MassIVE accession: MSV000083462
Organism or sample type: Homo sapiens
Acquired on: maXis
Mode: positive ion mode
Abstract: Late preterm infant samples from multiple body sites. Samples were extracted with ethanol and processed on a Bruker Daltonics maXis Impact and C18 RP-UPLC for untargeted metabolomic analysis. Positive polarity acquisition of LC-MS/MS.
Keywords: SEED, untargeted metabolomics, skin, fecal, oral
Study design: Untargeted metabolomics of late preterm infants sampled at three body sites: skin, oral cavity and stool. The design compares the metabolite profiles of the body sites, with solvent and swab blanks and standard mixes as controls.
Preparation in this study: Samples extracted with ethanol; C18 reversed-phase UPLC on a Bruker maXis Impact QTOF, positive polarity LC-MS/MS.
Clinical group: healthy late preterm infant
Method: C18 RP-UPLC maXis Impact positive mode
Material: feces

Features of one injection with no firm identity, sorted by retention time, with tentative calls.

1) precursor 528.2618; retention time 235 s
strong (>30%): 478.2622 460.2498 351.2326 [C24H31O2+] 349.2152 [C24H29O2+] 335.2364 [C24H31O+] 331.2057 [C24H27O+] 209.1327 [C16H17+] 208.0636 [C7H14NO4S+] 135.0804 [C9H11O+] 126.0217 [C2H8NO3S+]
medium (5-30%): 496.2697 476.2446 474.2293 [C26H36NO5S+] 353.2478 [C24H33O2+] 333.2225 332.2081 317.2244 [C24H29+] 307.2055 297.2204 [C21H29O+] 241.1589 [C17H21O+] 227.1430 [C16H19O+] 225.1629 [C17H21+] 223.1479 [C17H19+] 213.1632 [C16H21+] 199.1480 [C15H19+] 197.1312 [C15H17+] 159.1160 [C12H15+] 137.0596 [C8H9O2+]
ID: Tentative composition C26H42NO8S+. Estimated probability 0.65.

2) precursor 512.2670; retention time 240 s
strong (>30%): 462.2658 353.2469 [C24H33O2+] 337.2525 [C24H33O+] 335.2364 [C24H31O+] 325.2526 [C23H33O+] 319.2416 [C24H31+] 227.1420 [C16H19O+] 209.1321 [C16H17+] 208.0638 [C7H14NO4S+] 126.0219 [C2H8NO3S+]
medium (5-30%): 496.2712 480.2767 460.2507 371.2547 355.2622 [C24H35O2+] 351.2318 [C24H31O2+] 333.2207 [C24H29O+] 307.2417 [C23H31+] 229.1586 [C16H21O+] 213.1632 [C16H21+] 211.1474 [C16H19+] 199.1484 [C15H19+] 197.1320 [C15H17+] 185.1322 [C14H17+] 161.1321 [C12H17+] 159.1174 [C12H15+] 147.1168 [C11H15+] 145.1011 [C11H13+]
ID: Tentative composition C26H42NO7S+. Estimated probability 0.59.

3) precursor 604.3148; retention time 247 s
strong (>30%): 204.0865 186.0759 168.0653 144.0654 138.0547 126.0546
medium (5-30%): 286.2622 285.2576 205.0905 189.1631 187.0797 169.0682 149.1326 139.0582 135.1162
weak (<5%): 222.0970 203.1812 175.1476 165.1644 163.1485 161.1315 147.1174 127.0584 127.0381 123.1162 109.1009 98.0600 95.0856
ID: Formula candidates: C29H50NO10S+ (score 0.30, explains 94%). Small ions: 149.1326 C11H17+, 144.0654 C6H10NO3+, 135.1162 C10H15+.

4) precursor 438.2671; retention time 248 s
strong (>30%): 299.2367 [C21H31O+] 281.2266 [C21H29+] 213.1637 [C16H21+] 159.1163 [C12H15+] 157.1019 [C12H13+] 145.1004 [C11H13+]
medium (5-30%): 435.2354 420.2570 [C24H38NO3S+] 300.2432 [C21H32O+•] 282.2272 255.2099 [C19H27+] 239.1786 [C18H23+] 225.1643 [C17H21+] 211.1473 [C16H19+] 199.1482 [C15H19+] 187.1492 [C14H19+] 185.1317 [C14H17+] 177.0533 175.1102 173.1335 [C13H17+] 161.1324 [C12H17+] 149.1334 [C11H17+] 147.1152 135.1156 133.1017 [C10H13+] 131.0860 [C10H11+] 121.0998 105.0696 [C8H9+]
ID: Likely formula C24H39NO4S ([M+H]+, ion C24H40NO4S+). Estimated probability 0.83.

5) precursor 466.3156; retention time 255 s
strong (>30%): 413.2872 412.2844 [C26H38NO3+] 337.2528 [C24H33O+] 319.2421 [C24H31+] 227.1424 [C16H19O+]
medium (5-30%): 464.2833 430.2952 [C26H40NO4+] 355.2633 [C24H35O2+] 339.2665 [C24H35O+] 338.2559 229.1565 227.1794 [C17H23+] 215.1784 [C16H23+] 213.1635 [C16H21+] 211.1478 [C16H19+] 209.1321 [C16H17+] 208.0638 201.1633 [C15H21+] 199.1477 [C15H19+] 161.1322 [C12H17+] 159.1158 [C12H15+] 158.0813 [C7H12NO3+] 147.1160 [C11H15+] 145.1005 [C11H13+] 135.1169 [C10H15+] 133.1019 [C10H13+] 126.0220 107.0853 [C8H11+]
ID: Likely glycocholic acid, CC(CCC(=O)NCC(=O)O)C1CCC2C3C(O)CC4CC(O)CCC4(C)C3CC(O)C12C (C26H43NO6, [M+H]+). Likely class: Steroids and steroid derivatives. Estimated probability 0.86.
Structure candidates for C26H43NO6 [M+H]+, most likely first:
- glycocholic acid, CC(CCC(=O)NCC(=O)O)C1CCC2C3C(O)CC4CC(O)CCC4(C)C3CC(O)C12C (0.86)
- none of these (0.14)

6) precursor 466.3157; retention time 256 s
strong (>30%): 464.2821 413.2884 412.2848 [C26H38NO3+] 339.2674 [C24H35O+] 337.2519 [C24H33O+] 319.2423 [C24H31+] 227.1424 [C16H19O+] 215.1803 [C16H23+] 213.1638 [C16H21+] 209.1325 [C16H17+] 201.1633 [C15H21+] 199.1482 [C15H19+] 161.1318 [C12H17+] 159.1165 [C12H15+] 147.1167 [C11H15+] 126.0217
medium (5-30%): 338.2548 227.1793 [C17H23+] 211.1464 208.0635 177.1274 [C12H17O+] 175.1483 [C13H19+] 158.0805 [C7H12NO3+] 145.1006 [C11H13+] 135.1161 [C10H15+] 133.1011 [C10H13+] 121.1011 [C9H13+] 107.0857 [C8H11+]
ID: Likely glycocholic acid, CC(CCC(=O)NCC(=O)O)C1CCC2C3C(O)CC4CC(O)CCC4(C)C3CC(O)C12C or a close isomer (C26H43NO6, [M+H]+). Estimated probability 0.84.
Structure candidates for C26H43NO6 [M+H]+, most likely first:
- glycohyocholic acid, CC(CCC(=O)NCC(=O)O)C1CCC2C3C(O)C(O)C4CC(O)CCC4(C)C3CCC12C (0.08)
- CC(CCC(=O)NCC(=O)O)C1CCC2C3(O)CCC4CC(O)CCC4(C)C3CC(O)C12C (0.06)
- glycocholic acid, CC(CCC(=O)NCC(=O)O)C1CCC2C3C(O)CC4CC(O)CCC4(C)C3CC(O)C12C (0.03)
- none of these (0.83)

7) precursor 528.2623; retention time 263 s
strong (>30%): 430.2953 [C26H40NO4+] 355.2623 [C24H35O2+] 337.2526 [C24H33O+] 309.2576 [C23H33+]
medium (5-30%): 431.2963 413.2896 412.2845 356.2666 338.2555 319.2422 [C24H31+] 310.2601 259.1678 [C17H23O2+] 245.1536 [C16H21O2+] 227.1793 [C17H23+] 227.1413 215.1795 [C16H23+] 213.1643 [C16H21+] 201.1642 [C15H21+] 199.1489 [C15H19+] 161.1327 [C12H17+] 159.1177 [C12H15+] 149.1332 [C11H17+] 147.1175 [C11H15+] 145.1008 [C11H13+] 121.1013 [C9H13+] 109.1010 [C8H13+] 107.0852 [C8H11+]
weak (<5%): 255.1756 [C18H23O+]
ID: Likely formula C26H41NO8S ([M+H]+, ion C26H42NO8S+). Estimated probability 0.81.
Structure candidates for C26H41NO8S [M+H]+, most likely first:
- CC(CCC(=O)NCC(=O)O)C1CCC2C3CCC4CC(OS(=O)(=O)O)CCC4(C)C3CC(=O)C12C (in silico) (0.12)
- none of these (0.88)

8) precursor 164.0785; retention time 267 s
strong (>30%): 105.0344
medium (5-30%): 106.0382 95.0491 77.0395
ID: Composition C10H11O2+; not identified further. The selected precursor is its M+1 isotope peak. Estimated probability 0.97.

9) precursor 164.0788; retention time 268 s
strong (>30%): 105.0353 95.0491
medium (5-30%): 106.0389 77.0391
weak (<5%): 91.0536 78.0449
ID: Composition C10H11O2+; not identified further. The selected precursor is its M+1 isotope peak.

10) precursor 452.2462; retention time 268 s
strong (>30%): 295.2053 [C21H27O+]
medium (5-30%): 452.2459 [C24H38NO5S+ (precursor)] 449.2534 435.2200 [C24H35O5S+] 416.2256 [C24H34NO3S+] 327.1783 [C21H27OS+] 296.2085 277.1954 [C21H25+] 253.1936 [C19H25+] 252.1851 251.1798 [C19H23+] 237.1643 [C18H21+] 235.1485 [C18H19+] 221.1316 [C17H17+] 213.1619 211.1487 [C16H19+] 197.1315 [C15H17+] 187.1110 [C13H15O+] 169.1009 [C13H13+] 159.1167 [C12H15+] 157.1012 [C12H13+] 155.0850 [C12H11+] 149.0966 [C10H13O+] 147.1168 [C11H15+] 145.1016 [C11H13+] 133.1011 [C10H13+] 131.0850 [C10H11+] 122.0263 [C3H8NO2S+]
ID: Likely formula C24H37NO5S ([M+H]+, ion C24H38NO5S+). Estimated probability 0.75.

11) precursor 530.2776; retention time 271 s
strong (>30%): 415.3044 414.2995 339.2675 [C24H35O+] 321.2560 [C24H33+] 309.2576 [C23H33+]
medium (5-30%): 430.2942 [C26H40NO4+] 355.2633 [C24H35O2+] 337.2531 [C24H33O+] 243.1746 [C17H23O+] 229.1583 [C16H21O+] 225.1637 [C17H21+] 215.1779 213.1624 [C16H21+] 211.1485 [C16H19+] 201.1642 [C15H21+] 199.1466 175.1459 173.1336 161.1319 [C12H17+] 159.1163 [C12H15+] 158.0811 [C7H12NO3+] 149.1337 147.1154 145.0999 135.1172 [C10H15+] 133.1014 [C10H13+] 121.1019 [C9H13+] 109.1013 [C8H13+]
ID: [M+H]+ of C26H43NO8S; a weak lead is glycodeoxycholic acid 3-sulfate, CC(CCC(=O)NCC(=O)O)C1CCC2C3CCC4CC(OS(=O)(=O)O)CCC4(C)C3CC(O)C12C or something close to it. Estimated probability 0.59.
Structure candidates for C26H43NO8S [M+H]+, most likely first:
- CC(CCC(=O)NCC(=O)O)C1CCC2C3C(O)CC4CC(OS(=O)(=O)O)CCC4(C)C3CCC12C (0.16)
- glycodeoxycholic acid 3-sulfate, CC(CCC(=O)NCC(=O)O)C1CCC2C3CCC4CC(OS(=O)(=O)O)CCC4(C)C3CC(O)C12C (0.07)
- glycochenodeoxycholic acid 7-sulfate, CC(CCC(=O)NCC(=O)O)C1CCC2C3C(OS(=O)(=O)O)CC4CC(O)CCC4(C)C3CCC12C (0.05)
- none of these (0.72)

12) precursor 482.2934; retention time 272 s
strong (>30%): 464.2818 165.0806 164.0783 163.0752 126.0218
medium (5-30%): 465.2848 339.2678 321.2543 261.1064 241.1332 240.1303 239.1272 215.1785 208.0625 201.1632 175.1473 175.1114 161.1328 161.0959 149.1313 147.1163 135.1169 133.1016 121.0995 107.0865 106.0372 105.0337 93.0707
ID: Mass differences fit H2O to 464.2818. Small ions: 161.1328 C12H17+, 147.1163 C11H15+, 135.1169 C10H15+, 133.1016 C10H13+, 107.0865 C8H11+, 93.0707 C7H9+.

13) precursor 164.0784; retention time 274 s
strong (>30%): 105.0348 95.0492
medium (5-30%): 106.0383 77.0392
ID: Composition C10H11O2+; not identified further. The selected precursor is its M+1 isotope peak.

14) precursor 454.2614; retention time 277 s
strong (>30%): 452.2674 451.2660 335.1786 297.2215 [C21H29O+] 280.2165 279.2115 [C21H27+] 253.1944 [C19H25+] 159.1158 [C12H15+]
medium (5-30%): 311.1834 258.1030 251.1233 209.1306 209.0784 189.1321 186.0574 [C8H12NO2S+] 185.1305 171.1153 163.0754 [C10H11O2+] 157.1003 [C12H13+] 149.0958 [C10H13O+] 147.1173 [C11H15+] 145.1008 [C11H13+] 135.0790 133.1014 [C10H13+] 119.0864 [C9H11+] 109.1035 107.0854 [C8H11+] 105.0698 [C8H9+]
ID: Tentative composition C24H40NO5S+. A better scan would help confirm this. Estimated probability 0.72.

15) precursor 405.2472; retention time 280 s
strong (>30%): 245.1378 [C12H21O5+] 227.1273 [C12H19O4+] 217.1438 [C11H21O4+] 189.1112 [C9H17O4+] 171.1014 [C9H15O3+] 125.0955 [C8H13O+] 107.0876 97.1012 [C7H13+]
medium (5-30%): 403.2062 403.1721 388.2379 387.2340 369.2252 [C20H33O6+] 246.1409 218.1457 163.1121 [C11H15O+] 161.0952 [C11H13O+] 157.0882 153.0898 149.0976 149.0605 [C9H9O2+] 143.1052 135.0804 [C9H11O+] 133.1005 [C10H13+] 126.0991 93.0709 83.0874 81.0714
ID: Tentative composition C20H37O8+.

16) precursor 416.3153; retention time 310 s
strong (>30%): 341.2839 [C24H37O+] 323.2715 [C24H35+] 241.1947 [C18H25+] 229.1943 [C17H25+] 215.1778 213.1616 201.1637 [C15H21+] 187.1478 [C14H19+] 161.1321 [C12H17+] 149.1323 [C11H17+] 147.1170 [C11H15+] 145.0992 135.1171 [C10H15+] 133.1014 [C10H13+] 121.1002 [C9H13+] 109.1005 [C8H13+]
medium (5-30%): 416.3181 [C26H42NO3+ (precursor)] 342.2867 227.1291 [C15H17NO+•] 189.1636 [C14H21+] 175.1491 [C13H19+] 163.1472 [C12H19+] 159.1165 [C12H15+] 125.0954 [C8H13O+] 107.0859 [C8H11+] 105.0691 [C8H9+] 95.0846 [C7H11+] 81.0706 [C6H9+]
ID: Likely Glycolithocholic acid, CC(CCC(=O)NCC(=O)O)C1CCC2C3CCC4CC(O)CCC4(C)C3CCC12C or a close isomer (C26H43NO4, [M+H-H2O]+). Estimated probability 0.88.
Structure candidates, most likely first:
- Glycolithocholic acid, CC(CCC(=O)NCC(=O)O)C1CCC2C3CCC4CC(O)CCC4(C)C3CCC12C as [M+H-H2O]+ (0.30)
- CC(CCC(=O)NCC(=O)O)C1CCC2C3CCC4CC=CCC4(C)C3CCC12C as [M+H]+ (in silico) (0.03)
- none of these (0.67)

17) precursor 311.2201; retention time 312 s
strong (>30%): 149.0590 [C9H9O2+] 105.0334 [C7H5O+]
medium (5-30%): 309.2032 309.1314 275.2012 [C18H27O2+] 165.0903 [C10H13O2+] 153.0905 [C9H13O2+] 149.1312 149.0942 147.1163 [C11H15+] 145.1026 137.0952 [C9H13O+] 133.0984 127.1118 [C8H15O+] 125.0604 [C7H9O2+] 123.0798 [C8H11O+] 121.1003 [C9H13+] 119.0849 [C9H11+] 109.1000 109.0652 [C7H9O+] 107.0855 [C8H11+] 105.0702 [C8H9+] 99.0446 [C5H7O2+] 95.0854 [C7H11+] 93.0684 91.0559 81.0699 [C6H9+] 79.0552 [C6H7+]
ID: Composition C18H31O4+; not identified further. A better scan would help confirm this. Estimated probability 0.95.

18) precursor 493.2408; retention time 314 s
strong (>30%): 493.2399 [C24H38NaO9+ (precursor)] 249.1088 [C12H18NaO4+]
medium (5-30%): 491.2982 491.2593 306.1336 305.1346 [C15H22NaO5+] 267.1194 [C12H20NaO5+] 250.1145 245.1374 [C12H21O5+] 147.1178 125.0958 [C8H13O+]
weak (<5%): 490.2689 261.1882 227.1286 [C12H19O4+] 211.0910 183.1057 175.1109 [C12H15O+] 165.0910 [C10H13O2+] 163.1115 [C11H15O+] 161.1314 [C12H17+] 149.0937 [C8H14NaO+] 149.0572 [C7H10NaO2+] 145.1012 [C11H13+] 135.0808 [C9H11O+] 133.1016 [C10H13+] 121.1011 [C9H13+] 119.0875 109.1022
ID: Likely formula C24H38O9 ([M+Na]+, ion C24H38NaO9+). A better scan would help confirm this. Estimated probability 0.78.

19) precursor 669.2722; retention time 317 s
strong (>30%): 669.2708 [C30H46NaO15+ (precursor)] 609.2517 [C28H42NaO13+]
medium (5-30%): 667.3362 611.2543 610.2519 550.2346 [C26H39NaO11+•] 549.2265 489.2085 [C24H34NaO9+] 429.1881 [C22H30NaO7+] 369.1662 [C20H26NaO5+] 354.1960 353.1920 353.1011 337.1992 337.1055 287.1638 [C18H23O3+] 227.1407 [C14H20NaO+] 204.0872 186.0768 169.0997 138.0553 126.0547
weak (<5%): 666.3704 347.1841 209.1306 185.1293 168.0649 95.0499 [C6H7O+]
ID: Tentative composition C30H46NaO15+. Estimated probability 0.69.
